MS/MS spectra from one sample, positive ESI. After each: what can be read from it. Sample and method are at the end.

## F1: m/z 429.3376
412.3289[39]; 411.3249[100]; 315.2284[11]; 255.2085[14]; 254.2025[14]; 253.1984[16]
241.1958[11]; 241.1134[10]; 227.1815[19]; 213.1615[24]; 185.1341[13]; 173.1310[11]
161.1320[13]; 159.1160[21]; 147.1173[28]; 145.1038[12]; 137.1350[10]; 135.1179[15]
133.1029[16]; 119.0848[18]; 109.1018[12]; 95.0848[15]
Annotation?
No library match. No formula scored well. Fragments with one fitting formula: 147.1173 C11H15+, 109.1018 C8H13+. Eluted at 402 s.

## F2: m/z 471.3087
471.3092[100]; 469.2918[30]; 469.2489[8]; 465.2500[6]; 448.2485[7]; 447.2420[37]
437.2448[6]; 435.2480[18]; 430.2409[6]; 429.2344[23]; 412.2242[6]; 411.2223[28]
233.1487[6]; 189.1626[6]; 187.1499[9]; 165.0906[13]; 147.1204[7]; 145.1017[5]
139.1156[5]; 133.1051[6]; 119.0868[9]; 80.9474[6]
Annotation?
Ion formula C27H44NaO5+; adduct and structure open. This ion alone may not settle the call. Eluted at 368 s.

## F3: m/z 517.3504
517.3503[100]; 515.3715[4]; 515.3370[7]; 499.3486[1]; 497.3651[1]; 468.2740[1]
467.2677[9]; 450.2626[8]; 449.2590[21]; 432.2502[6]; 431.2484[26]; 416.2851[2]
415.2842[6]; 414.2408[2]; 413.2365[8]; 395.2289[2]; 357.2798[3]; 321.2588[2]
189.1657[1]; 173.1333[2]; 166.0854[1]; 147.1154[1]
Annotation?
Best ion formula, uncertain: C29H50NaO6+. Eluted at 378 s.

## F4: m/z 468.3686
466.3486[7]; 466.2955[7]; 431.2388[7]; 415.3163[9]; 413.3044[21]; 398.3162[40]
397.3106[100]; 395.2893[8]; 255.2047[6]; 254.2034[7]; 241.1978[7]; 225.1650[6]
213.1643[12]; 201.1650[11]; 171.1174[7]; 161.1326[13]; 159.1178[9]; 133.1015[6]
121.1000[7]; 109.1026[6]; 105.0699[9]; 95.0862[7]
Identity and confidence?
Likely trihydroxycholestanoic acid, CC(CCCC(C)C1CCC2C3C(O)CC4CC(O)CCC4(C)C3CC(O)C12C)C(=O)O or a close isomer (C27H46O5, [M+NH4]+). Confidence 0.88. Eluted at 387 s.
Peaks: 95.0862 C7H11+ | 105.0699 C8H9+ | 133.1015 C10H13+ | 159.1178 C12H15+ | 161.1326 C12H17+ | 171.1174 C13H15+ | 201.1650 C15H21+ | 213.1643 C16H21+ | 225.1650 C17H21+ | 397.3106 C27H41O2+ loss of H9NO3
Ranked candidates for C27H46O5 [M+NH4]+: trihydroxycholestanoic acid, CC(CCCC(C)C1CCC2C3C(O)CC4CC(O)CCC4(C)C3CC(O)C12C)C(=O)O, p=0.10 | CCCC1C(O)C2C(CC(O)C3(C)C(C(C)CCC(=O)O)CCC23)C2(C)CCC(O)CC12, p=0.05 | 1beta,3alpha,7alpha-trihydroxy-5beta-cholestan-26-oic acid, CC(CCCC(C)C1CCC2C3C(O)CC4CC(O)CC(O)C4(C)C3CCC12C)C(=O)O, p=0.04 | CC(CCCC(C)C1C(O)CC2C3C(O)CC4CC(O)CCC4(C)C3CCC21C)C(=O)O, p=0.04 | something else, p=0.77

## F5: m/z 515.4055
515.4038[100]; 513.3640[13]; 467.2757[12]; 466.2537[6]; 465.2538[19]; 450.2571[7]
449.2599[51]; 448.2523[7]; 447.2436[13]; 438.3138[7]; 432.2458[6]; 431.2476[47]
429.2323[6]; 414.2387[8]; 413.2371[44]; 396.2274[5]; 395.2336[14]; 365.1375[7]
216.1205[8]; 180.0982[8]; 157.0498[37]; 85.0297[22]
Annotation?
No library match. No formula scored well. Fragments with one fitting formula: 157.0498 C7H9O4+. Eluted at 347 s.

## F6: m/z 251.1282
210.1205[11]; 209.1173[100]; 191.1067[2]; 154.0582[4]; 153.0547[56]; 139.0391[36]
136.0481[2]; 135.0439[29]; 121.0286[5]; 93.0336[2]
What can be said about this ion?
Likely formula C14H18O4 ([M+H]+, ion C14H19O4+). Confidence 0.79. Eluted at 348 s.
Peaks: 121.0286 C7H5O2+ | 135.0439 C8H7O2+ | 139.0391 C7H7O3+ | 153.0547 C8H9O3+ loss of C6H10O | 209.1173 C12H17O3+ loss of C2H2O

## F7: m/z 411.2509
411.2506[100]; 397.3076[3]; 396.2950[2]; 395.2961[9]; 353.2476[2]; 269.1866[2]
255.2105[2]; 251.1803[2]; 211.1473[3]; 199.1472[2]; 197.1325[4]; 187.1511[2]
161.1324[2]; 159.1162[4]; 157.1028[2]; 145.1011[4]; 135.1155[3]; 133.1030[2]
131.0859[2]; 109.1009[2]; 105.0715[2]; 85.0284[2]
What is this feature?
Best ion formula, uncertain: C24H36NaO4+. Eluted at 365 s.

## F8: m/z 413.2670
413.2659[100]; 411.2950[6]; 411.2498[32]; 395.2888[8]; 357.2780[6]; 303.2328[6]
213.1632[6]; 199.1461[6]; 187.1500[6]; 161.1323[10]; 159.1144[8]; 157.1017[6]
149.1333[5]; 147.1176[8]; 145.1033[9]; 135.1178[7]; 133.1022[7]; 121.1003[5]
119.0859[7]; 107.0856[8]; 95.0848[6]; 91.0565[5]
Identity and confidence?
Likely formula C24H38O4 ([M+Na]+, ion C24H38NaO4+). Confidence 0.74. Eluted at 351 s.
Peaks: 95.0848 C7H11+ | 107.0856 C8H11+ | 119.0859 C9H11+ | 121.1003 C9H13+ | 133.1022 C10H13+ | 135.1178 C10H15+ | 147.1176 C11H15+ | 149.1333 C11H17+ | 157.1017 C12H13+ | 161.1323 C12H17+ | 213.1632 C16H21+ | 303.2328 C20H31O2+ | 413.2659 C24H38NaO4+ precursor
Ranked candidates for C24H38O4 [M+Na]+: Apocholic acid, CC(CCC(=O)O)C1CCC2=C3CCC4CC(O)CCC4(C)C3CC(O)C21C, p=0.35 | something else, p=0.65

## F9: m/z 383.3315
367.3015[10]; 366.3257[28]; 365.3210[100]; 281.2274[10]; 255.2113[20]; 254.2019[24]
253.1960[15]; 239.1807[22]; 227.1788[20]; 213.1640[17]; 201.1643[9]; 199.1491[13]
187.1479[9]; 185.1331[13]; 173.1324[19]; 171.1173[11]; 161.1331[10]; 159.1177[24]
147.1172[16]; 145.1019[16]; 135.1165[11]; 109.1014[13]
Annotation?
Likely formula C27H46O3 ([M+H-2H2O]+, ion C27H43O+). Class: Steroids and steroid derivatives. Confidence 0.89. Eluted at 387 s.
Peaks: 109.1014 C8H13+ | 135.1165 C10H15+ | 145.1019 C11H13+ | 147.1172 C11H15+ | 159.1177 C12H15+ | 161.1331 C12H17+ | 171.1173 C13H15+ | 173.1324 C13H17+ | 185.1331 C14H17+ | 187.1479 C14H19+ | 199.1491 C15H19+ | 201.1643 C15H21+ | 213.1640 C16H21+ | 227.1788 C17H23+ | 253.1960 C19H25+ | 255.2113 C19H27+ | 281.2274 C21H29+ | 365.3210 C27H41+ loss of H2O

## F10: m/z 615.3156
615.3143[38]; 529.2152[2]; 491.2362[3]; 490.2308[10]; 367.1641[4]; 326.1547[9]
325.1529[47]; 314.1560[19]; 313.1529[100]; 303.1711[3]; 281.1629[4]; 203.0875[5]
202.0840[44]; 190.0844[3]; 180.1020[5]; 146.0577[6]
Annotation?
Likely Urobilinogen, CCC1=C(C)C(Cc2[nH]c(Cc3[nH]c(CC4NC(=O)C(C)=C4CC)c(C)c3CCC(=O)O)c(CCC(=O)O)c2C)NC1=O (C33H44N4O6, [M+Na]+). Class: Tetrapyrroles and derivatives. Confidence 0.72. Eluted at 339 s.
Peaks: 146.0577 C7H9NNaO+ | 180.1020 C10H14NO2+ | 202.0840 C10H13NNaO2+ | 281.1629 C16H22N2NaO+ | 313.1529 C16H22N2NaO3+ | 325.1529 C17H22N2NaO3+ | 490.2308 C26H33N3NaO5+ | 615.3143 C33H44N4NaO6+ precursor
Ranked candidates for C33H44N4O6 [M+Na]+: Urobilinogen, CCC1=C(C)C(Cc2[nH]c(Cc3[nH]c(CC4NC(=O)C(C)=C4CC)c(C)c3CCC(=O)O)c(CCC(=O)O)c2C)NC1=O, p=0.72 | CCC1=C(C)C(Cc2[nH]c(Cc3[nH]c(CC4NC(=O)C(CC)=C4C)c(C)c3CCC(=O)O)c(CCC(=O)O)c2C)NC1=O, p=0.08 | something else, p=0.20

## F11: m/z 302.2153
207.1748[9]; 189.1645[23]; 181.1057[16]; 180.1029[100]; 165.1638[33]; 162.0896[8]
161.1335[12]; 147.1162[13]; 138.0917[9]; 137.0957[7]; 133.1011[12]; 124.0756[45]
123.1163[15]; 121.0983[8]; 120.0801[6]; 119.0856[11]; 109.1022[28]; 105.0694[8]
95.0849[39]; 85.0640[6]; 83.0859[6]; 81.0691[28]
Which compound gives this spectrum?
Best ion formula, uncertain: C16H32NO2S+. This scan alone may not settle the call. Confidence 0.79. Eluted at 342 s.
Peaks: 81.0691 C6H9+ | 83.0859 C6H11+ | 85.0640 C5H9O+ | 95.0849 C7H11+ | 105.0694 C8H9+ | 109.1022 C8H13+ | 119.0856 C9H11+ | 120.0801 C8H10N+ | 123.1163 C9H15+ | 124.0756 C7H10NO+ | 133.1011 C10H13+ | 137.0957 C9H13O+ | 138.0917 C8H12NO+ | 147.1162 C11H15+ | 161.1335 C12H17+ | 165.1638 C12H21+ | 189.1645 C14H21+ | 207.1748 C14H23O+ loss of C2H9NOS

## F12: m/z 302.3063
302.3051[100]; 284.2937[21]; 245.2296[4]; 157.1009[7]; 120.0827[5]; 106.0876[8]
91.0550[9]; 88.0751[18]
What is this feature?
Ion formula C18H40NO2+; adduct and structure open. Eluted at 370 s.

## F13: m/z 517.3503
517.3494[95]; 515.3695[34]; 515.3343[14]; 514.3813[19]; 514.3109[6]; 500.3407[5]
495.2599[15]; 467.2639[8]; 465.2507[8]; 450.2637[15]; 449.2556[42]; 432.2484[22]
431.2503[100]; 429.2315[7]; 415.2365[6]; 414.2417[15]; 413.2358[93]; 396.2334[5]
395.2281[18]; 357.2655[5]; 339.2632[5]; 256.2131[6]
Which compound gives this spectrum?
Best ion formula, uncertain: C29H50NaO6+. Much of the strong signal is not assigned to this ion. Eluted at 354 s.

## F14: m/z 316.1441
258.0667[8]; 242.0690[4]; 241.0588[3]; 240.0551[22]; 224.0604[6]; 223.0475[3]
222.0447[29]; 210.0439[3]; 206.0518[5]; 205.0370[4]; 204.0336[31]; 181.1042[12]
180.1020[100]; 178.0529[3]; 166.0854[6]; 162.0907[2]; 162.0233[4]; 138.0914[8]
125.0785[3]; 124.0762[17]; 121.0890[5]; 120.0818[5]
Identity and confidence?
Probably not a sample metabolite as such: calcium adduct ion, CaC13H26NO5+. Confidence 0.51. Eluted at 340 s.

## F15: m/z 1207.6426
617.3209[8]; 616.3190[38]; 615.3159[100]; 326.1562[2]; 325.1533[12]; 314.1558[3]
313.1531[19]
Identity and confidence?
Ion formula C66H88N8NaO12+; adduct and structure open. Much of the strong signal is not assigned to this ion. Eluted at 344 s.

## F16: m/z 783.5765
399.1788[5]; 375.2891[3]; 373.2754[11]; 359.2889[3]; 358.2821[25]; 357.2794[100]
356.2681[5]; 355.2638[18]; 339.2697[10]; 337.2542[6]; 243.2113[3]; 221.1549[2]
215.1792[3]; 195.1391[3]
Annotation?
Tentatively CC(CCC(=O)O)C1CCC2C3C(O)CC4CC(OC(=O)CCC(C)C5CCC6C7C(O)CC8CC(O)CCC8(C)C7CC(O)C56C)CCC4(C)C3CCC12C or a related isomer (C48H78O8, [M+H]+). Confidence 0.52. Eluted at 384 s.
Peaks: 337.2542 C24H33O+ | 339.2697 C24H35O+ | 355.2638 C24H35O2+ | 357.2794 C24H37O2+ | 373.2754 C24H37O3+
Ranked candidates for C48H78O8 [M+H]+: CC(CCC(=O)O)C1CCC2C3C(O)CC4CC(OC(=O)CCC(C)C5CCC6C7C(O)CC8CC(O)CCC8(C)C7CC(O)C56C)CCC4(C)C3CCC12C, p=0.38 | CC(CCC(=O)OC1CCC2(C)C(C1)CC(O)C1C2CC(O)C2(C)C(C(C)CCC(=O)O)CCC12)C1CCC2C3CCC4CC(O)CCC4(C)C3CC(O)C12C, p=0.10 | CC(CCC(=O)OC1CCC2(C)C(C1)CC(O)C1C2CC(O)C2(C)C(C(C)CCC(=O)O)CCC12)C1CCC2C3C(O)CC4CC(O)CCC4(C)C3CCC12C, p=0.07 | something else, p=0.45

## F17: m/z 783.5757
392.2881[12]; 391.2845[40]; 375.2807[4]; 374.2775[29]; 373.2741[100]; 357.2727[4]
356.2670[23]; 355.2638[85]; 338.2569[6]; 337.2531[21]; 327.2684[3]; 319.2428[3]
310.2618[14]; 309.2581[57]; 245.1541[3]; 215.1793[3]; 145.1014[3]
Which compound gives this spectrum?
Tentatively CC(CCC(=O)O)C1CCC2C3C(O)CC4CC(OC(=O)CCC(C)C5CCC6C7C(O)CC8CC(O)CCC8(C)C7CC(O)C56C)CCC4(C)C3CCC12C or a related isomer (C48H78O8, [M+H]+). This scan alone may not settle the call. Confidence 0.50. Eluted at 361 s.
Peaks: 309.2581 C23H33+ | 337.2531 C24H33O+ | 355.2638 C24H35O2+ | 373.2741 C24H37O3+ | 391.2845 C24H39O4+
Ranked candidates for C48H78O8 [M+H]+: CC(CCC(=O)O)C1CCC2C3C(O)CC4CC(OC(=O)CCC(C)C5CCC6C7C(O)CC8CC(O)CCC8(C)C7CC(O)C56C)CCC4(C)C3CCC12C, p=0.27 | CC(CCC(=O)OC1CCC2(C)C(C1)CC(O)C1C2CC(O)C2(C)C(C(C)CCC(=O)O)CCC12)C1CCC2C3CCC4CC(O)CCC4(C)C3CC(O)C12C, p=0.07 | CC(CCC(=O)OC1CCC2(C)C(C1)CC(O)C1C2CC(O)C2(C)C(C(C)CCC(=O)O)CCC12)C1CCC2C3C(O)CC4CC(O)CCC4(C)C3CCC12C, p=0.05 | something else, p=0.61

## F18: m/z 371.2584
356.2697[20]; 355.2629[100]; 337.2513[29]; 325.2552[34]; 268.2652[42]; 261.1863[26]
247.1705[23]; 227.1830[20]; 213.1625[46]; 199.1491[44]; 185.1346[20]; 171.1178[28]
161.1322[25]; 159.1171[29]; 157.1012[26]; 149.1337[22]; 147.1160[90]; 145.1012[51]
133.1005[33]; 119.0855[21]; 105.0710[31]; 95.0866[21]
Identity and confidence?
Ion formula C24H35O3+; adduct and structure open. Eluted at 367 s.

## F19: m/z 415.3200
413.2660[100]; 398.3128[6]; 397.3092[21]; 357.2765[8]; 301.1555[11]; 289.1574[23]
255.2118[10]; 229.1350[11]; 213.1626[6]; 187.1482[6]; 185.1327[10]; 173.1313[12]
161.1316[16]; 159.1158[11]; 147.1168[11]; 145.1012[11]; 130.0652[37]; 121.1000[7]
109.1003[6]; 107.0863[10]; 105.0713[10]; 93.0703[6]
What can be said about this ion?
Ion formula C27H43O3+; adduct and structure open. This scan alone may not settle the call. Much of the strong signal is not assigned to this ion. Eluted at 347 s.

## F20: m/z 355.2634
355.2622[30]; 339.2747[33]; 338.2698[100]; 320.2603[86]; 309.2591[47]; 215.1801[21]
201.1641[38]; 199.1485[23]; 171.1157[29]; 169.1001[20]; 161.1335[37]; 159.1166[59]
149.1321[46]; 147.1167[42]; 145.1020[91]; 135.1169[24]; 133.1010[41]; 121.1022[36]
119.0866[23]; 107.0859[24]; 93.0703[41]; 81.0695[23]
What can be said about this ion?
Best ion formula, uncertain: C24H35O2+. May be an in-source fragment. Confidence 0.67. Eluted at 363 s.
Peaks: 81.0695 C6H9+ | 93.0703 C7H9+ | 107.0859 C8H11+ | 119.0866 C9H11+ | 121.1022 C9H13+ | 133.1010 C10H13+ | 135.1169 C10H15+ | 145.1020 C11H13+ | 147.1167 C11H15+ | 149.1321 C11H17+ | 159.1166 C12H15+ | 161.1335 C12H17+ | 199.1485 C15H19+ | 201.1641 C15H21+ | 215.1801 C16H23+ | 309.2591 C23H33+ loss of CH2O2 | 355.2622 C24H35O2+ precursor

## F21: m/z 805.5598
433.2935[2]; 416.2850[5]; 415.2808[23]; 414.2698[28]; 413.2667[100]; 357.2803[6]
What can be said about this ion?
Tentatively CC(CCC(=O)O)C1CCC2C3C(O)CC4CC(OC(=O)CCC(C)C5CCC6C7C(O)CC8CC(O)CCC8(C)C7CC(O)C56C)CCC4(C)C3CCC12C or a related isomer (C48H78O8, [M+Na]+). This ion alone may not settle the call. Confidence 0.51. Eluted at 382 s.
Peaks: 357.2803 C24H37O2+ | 413.2667 C24H38NaO4+ | 415.2808 C24H40NaO4+

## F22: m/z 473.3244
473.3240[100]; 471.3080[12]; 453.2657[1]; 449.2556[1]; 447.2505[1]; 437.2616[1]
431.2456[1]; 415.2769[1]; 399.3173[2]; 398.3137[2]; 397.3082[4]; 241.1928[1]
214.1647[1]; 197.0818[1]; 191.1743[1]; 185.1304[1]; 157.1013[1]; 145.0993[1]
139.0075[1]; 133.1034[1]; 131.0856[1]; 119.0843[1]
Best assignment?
Likely formula C27H46O5 ([M+Na]+, ion C27H46NaO5+). Eluted at 386 s.

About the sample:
Sample origin: Acinonyx jubatus
Mass spectrometer: maXis
Method: C18 positive ESI maXis
Health: healthy
Time: DAY 20
Material: feces
Data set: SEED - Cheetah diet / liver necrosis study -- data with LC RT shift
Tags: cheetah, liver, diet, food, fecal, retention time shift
